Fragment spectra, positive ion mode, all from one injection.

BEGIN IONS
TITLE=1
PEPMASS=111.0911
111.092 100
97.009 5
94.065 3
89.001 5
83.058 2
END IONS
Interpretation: Tentative composition C6H11N2+. A better scan would help confirm this. It comes off at 9.9 min.

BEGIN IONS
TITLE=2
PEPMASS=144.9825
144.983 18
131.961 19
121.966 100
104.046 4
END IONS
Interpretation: Likely inorganic or metal-containing ion. It comes off at 9.9 min.

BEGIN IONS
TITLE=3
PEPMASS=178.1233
178.123 100 precursor
151.106 3
137.099 6
136.087 8
125.095 3 C8H13O+ (C3H3N lost)
123.113 4
121.085 3
120.053 4
119.050 28 C8H7O+ (C3H9N lost)
END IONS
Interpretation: Tentative composition C11H16NO+. A better scan would help confirm this. It comes off at 9.9 min.

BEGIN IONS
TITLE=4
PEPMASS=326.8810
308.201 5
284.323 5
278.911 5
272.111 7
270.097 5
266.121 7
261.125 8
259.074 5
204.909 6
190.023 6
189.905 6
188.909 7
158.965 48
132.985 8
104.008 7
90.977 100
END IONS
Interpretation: Likely inorganic or metal-containing ion. It comes off at 10.0 min.

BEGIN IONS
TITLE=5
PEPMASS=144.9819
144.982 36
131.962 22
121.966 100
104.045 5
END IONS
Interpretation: Likely inorganic or metal-containing ion. It comes off at 10.0 min.

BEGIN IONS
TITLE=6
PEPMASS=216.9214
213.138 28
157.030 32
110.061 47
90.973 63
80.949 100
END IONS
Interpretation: Reads as salt cluster ion (C2H2O4ClNa4+). A better scan would help confirm this. It comes off at 10.0 min.

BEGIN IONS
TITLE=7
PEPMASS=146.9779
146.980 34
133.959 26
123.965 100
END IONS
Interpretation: Likely inorganic or metal-containing ion. It comes off at 10.0 min.

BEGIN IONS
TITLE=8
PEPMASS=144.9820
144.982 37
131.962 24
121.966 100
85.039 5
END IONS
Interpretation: Likely inorganic or metal-containing ion. It comes off at 10.1 min.

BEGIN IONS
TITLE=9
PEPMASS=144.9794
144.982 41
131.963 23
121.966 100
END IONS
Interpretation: Likely inorganic or metal-containing ion. It comes off at 10.1 min.

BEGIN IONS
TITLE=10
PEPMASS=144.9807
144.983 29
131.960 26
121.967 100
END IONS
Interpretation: Tentative composition C2H7ClO3P+. A better scan would help confirm this. Some main peaks are unassigned, so the spectrum may be mixed. It comes off at 10.2 min.

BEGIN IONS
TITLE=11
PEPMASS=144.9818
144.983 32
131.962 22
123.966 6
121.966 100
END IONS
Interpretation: Likely inorganic or metal-containing ion. It comes off at 10.2 min.

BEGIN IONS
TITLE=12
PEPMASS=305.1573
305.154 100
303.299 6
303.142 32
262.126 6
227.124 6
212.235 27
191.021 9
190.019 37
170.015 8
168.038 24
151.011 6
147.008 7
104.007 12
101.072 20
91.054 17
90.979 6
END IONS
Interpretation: Low-mass fragments fit 101.072 C4H9N2O+, 91.054 C7H7+. No confident formula. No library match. It comes off at 10.2 min.

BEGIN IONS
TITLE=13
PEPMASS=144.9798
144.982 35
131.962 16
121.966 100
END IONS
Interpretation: Likely inorganic or metal-containing ion. It comes off at 10.2 min.

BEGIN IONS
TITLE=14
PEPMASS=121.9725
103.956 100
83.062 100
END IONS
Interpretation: Likely inorganic or metal-containing ion. A better scan would help confirm this. It comes off at 10.3 min.

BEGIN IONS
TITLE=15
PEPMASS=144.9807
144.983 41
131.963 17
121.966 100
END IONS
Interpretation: Likely inorganic or metal-containing ion. It comes off at 10.3 min.

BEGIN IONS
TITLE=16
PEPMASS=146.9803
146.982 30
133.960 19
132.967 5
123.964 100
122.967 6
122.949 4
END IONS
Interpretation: Likely inorganic or metal-containing ion. It comes off at 10.3 min.

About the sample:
Source: Homo sapiens
Mass spectrometer: maXis
Study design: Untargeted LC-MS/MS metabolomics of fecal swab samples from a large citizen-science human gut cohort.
Clinical group: unhealthy (not otherwise specified)
Material: feces
Extract: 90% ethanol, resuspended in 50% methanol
Data set: AmericanGut3K dataset
